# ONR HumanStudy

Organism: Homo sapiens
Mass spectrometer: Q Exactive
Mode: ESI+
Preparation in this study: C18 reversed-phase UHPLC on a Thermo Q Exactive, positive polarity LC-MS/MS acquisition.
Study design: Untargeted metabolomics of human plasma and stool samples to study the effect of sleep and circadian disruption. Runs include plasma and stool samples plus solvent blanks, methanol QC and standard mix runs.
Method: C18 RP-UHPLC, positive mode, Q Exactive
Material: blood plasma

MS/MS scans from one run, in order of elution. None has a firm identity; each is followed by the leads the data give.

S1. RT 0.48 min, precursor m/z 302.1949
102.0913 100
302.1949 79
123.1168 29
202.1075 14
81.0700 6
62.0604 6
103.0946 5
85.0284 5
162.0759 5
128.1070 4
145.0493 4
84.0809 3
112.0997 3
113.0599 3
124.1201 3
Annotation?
Tentatively CC1(C)CC(OC(=O)CCC(=O)O)CC(C)(C)N1CCO or a related isomer (C15H27NO5, [M+H]+).
Candidates for C15H27NO5 [M+H]+, with the chance of each: CC1(C)CC(O)CC(C)(C)N1CCOC(=O)CCC(=O)O 30% | CC1(C)CC(OC(=O)CCC(=O)O)CC(C)(C)N1CCO 30% | something else 40%
Annotated peaks: 62.0604: C2H8NO+ | 81.0700: C6H9+ | 85.0284: C4H5O2+ | 102.0913: C5H12NO+ | 123.1168: C9H15+ | 128.1070: C7H14NO+ | 162.0759: C6H12NO4+ | 202.1075: C9H16NO4+ | 302.1949: C15H28NO5+ (precursor)

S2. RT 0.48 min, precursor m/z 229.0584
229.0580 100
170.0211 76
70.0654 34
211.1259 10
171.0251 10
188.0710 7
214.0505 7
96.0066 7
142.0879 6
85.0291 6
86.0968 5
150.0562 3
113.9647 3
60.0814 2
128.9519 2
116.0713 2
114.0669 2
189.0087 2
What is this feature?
C10H10N2NaO3+; most likely C10H10N2O3 as [M+Na]+. No structure assigned.
Annotated peaks: 70.0654: C4H8N+ | 85.0291: C4H5O2+ | 96.0066: C2H3NNaO2+ | 170.0211: C8H5NNaO2+ | 229.0580: C10H10N2NaO3+ (precursor)

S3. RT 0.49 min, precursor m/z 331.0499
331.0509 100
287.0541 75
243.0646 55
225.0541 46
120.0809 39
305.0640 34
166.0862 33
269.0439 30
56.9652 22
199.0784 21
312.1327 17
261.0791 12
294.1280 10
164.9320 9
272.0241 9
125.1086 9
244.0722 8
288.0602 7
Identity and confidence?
Likely metal adduct ion.

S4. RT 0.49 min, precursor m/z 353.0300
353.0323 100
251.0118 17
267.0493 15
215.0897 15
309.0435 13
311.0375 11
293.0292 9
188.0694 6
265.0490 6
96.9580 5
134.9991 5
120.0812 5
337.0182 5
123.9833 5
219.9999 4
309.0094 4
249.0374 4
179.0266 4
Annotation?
Low-mass fragments fit 120.0812 C8H10N+.

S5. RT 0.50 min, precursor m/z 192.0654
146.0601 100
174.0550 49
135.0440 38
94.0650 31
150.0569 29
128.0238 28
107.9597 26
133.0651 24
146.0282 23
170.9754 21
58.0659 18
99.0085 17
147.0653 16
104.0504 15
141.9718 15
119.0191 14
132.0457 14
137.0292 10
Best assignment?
C10H10NO3+; most likely C10H9NO3 as [M+H]+. No structure assigned.
Annotated peaks: 94.0650: C6H8N+ | 99.0085: C4H3O3+ | 104.0504: C7H6N+ | 133.0651: C9H9O+ | 135.0440: C8H7O2+ | 146.0601: C9H8NO+ | 174.0550: C10H8NO2+

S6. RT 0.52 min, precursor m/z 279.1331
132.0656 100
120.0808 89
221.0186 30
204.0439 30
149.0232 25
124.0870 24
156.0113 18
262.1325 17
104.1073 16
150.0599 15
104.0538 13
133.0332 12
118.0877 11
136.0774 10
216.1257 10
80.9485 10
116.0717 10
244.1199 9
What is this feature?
[M+H]+ of C14H18N2O4; probably NC(Cc1ccccc1)C(=O)N1CC(O)CC1C(=O)O or a near isomer. Likely class: Carboxylic acids and derivatives.
Candidates for C14H18N2O4 [M+H]+, with the chance of each: NC(Cc1ccccc1)C(=O)N1CC(O)CC1C(=O)O 74% | something else 26%
Annotated peaks: 104.1073: C5H14NO+ | 116.0717: C5H10NO2+ | 120.0808: C8H10N+ | 132.0656: C5H10NO3+ | 149.0232: C8H5O3+ | 216.1257: C13H16N2O+• | 262.1325: C14H18N2O3+•

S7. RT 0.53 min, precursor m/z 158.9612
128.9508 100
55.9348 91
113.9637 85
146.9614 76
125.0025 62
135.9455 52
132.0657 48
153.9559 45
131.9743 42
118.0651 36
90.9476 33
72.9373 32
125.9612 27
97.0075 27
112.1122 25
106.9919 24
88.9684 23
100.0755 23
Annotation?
Likely inorganic or metal-containing ion. A better scan would help confirm this.

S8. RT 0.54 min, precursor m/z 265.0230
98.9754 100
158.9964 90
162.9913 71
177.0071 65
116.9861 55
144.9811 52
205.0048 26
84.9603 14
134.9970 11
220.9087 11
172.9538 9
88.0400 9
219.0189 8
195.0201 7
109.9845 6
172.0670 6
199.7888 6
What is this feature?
Reads as calcium adduct ion (CaC7H13O8+).

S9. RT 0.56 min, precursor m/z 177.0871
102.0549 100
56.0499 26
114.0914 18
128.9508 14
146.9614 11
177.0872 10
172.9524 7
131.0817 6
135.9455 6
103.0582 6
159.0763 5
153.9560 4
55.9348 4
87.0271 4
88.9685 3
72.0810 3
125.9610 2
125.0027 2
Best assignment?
[M+H]+ of C6H12N2O4; best candidate, uncertain: Ethylenediaminediacetic acid, O=C(O)CNCCNCC(=O)O. Likely class: Carboxylic acids and derivatives.
Candidates for C6H12N2O4 [M+H]+, with the chance of each: Ethylenediaminediacetic acid, O=C(O)CNCCNCC(=O)O 61% | 2-amino-4-(2-aminoacetyl)oxybutanoic acid, NCC(=O)OCCC(N)C(=O)O 5% | something else 34%
Annotated peaks: 56.0499: C3H6N+ | 102.0549: C4H8NO2+ | 131.0817: C5H11N2O2+ | 159.0763: C6H11N2O3+ | 177.0872: C6H13N2O4+ (precursor)

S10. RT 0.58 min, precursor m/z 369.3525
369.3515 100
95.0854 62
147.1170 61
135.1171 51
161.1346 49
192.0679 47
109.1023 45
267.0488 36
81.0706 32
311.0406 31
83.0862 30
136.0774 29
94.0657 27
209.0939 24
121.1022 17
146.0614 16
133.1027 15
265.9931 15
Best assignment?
Ion formula C27H45+; adduct and structure open.

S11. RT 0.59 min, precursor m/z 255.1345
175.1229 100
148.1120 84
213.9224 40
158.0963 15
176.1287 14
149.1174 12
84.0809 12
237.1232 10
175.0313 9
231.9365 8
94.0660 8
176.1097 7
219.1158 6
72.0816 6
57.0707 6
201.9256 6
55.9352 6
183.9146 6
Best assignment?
[M+H]+ of C12H18N2O4; best candidate, uncertain: pyrraline, NC(CCCCn1c(C=O)ccc1CO)C(=O)O. Likely class: Carboxylic acids and derivatives.
Candidates for C12H18N2O4 [M+H]+, with the chance of each: pyrraline, NC(CCCCn1c(C=O)ccc1CO)C(=O)O 68% | something else 32%
Annotated peaks: 57.0707: C4H9+ | 72.0816: C4H10N+ | 84.0809: C5H10N+ | 94.0660: C6H8N+ | 148.1120: C10H14N+ | 158.0963: C11H12N+ | 175.1229: C11H15N2+ | 237.1232: C12H17N2O3+

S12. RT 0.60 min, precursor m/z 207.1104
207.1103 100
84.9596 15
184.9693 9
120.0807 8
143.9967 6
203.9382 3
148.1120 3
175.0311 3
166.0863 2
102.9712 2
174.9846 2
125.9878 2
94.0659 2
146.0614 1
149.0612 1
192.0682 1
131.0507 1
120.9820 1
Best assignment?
Tentative composition C9H16N2NaO2+. Another ion of the same compound would help confirm this.

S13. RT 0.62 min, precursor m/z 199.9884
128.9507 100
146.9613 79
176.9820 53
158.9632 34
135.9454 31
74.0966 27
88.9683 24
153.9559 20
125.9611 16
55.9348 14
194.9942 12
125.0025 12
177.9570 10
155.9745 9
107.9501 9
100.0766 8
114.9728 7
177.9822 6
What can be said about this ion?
Likely inorganic or metal-containing ion.

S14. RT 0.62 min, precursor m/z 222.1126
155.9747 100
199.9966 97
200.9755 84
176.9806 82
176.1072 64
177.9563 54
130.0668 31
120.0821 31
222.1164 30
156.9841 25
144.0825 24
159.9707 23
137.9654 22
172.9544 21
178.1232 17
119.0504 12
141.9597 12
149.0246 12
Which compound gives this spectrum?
Tentative composition C12H16NO3+. Some main peaks are unassigned, so the spectrum may be mixed.

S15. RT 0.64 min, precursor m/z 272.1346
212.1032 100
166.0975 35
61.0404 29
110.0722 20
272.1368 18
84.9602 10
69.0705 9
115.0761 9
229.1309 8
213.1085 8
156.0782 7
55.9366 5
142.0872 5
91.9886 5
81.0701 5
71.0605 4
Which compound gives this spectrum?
Tentative composition C10H18N5O4+.
Annotated peaks: 69.0705: C5H9+ | 71.0605: C3H7N2+ | 81.0701: C6H9+ | 110.0722: C5H8N3+ | 115.0761: C6H11O2+ | 142.0872: C7H12NO2+ | 166.0975: C8H12N3O+ | 212.1032: C9H14N3O3+ | 229.1309: C9H17N4O3+ | 272.1368: C10H18N5O4+ (precursor)
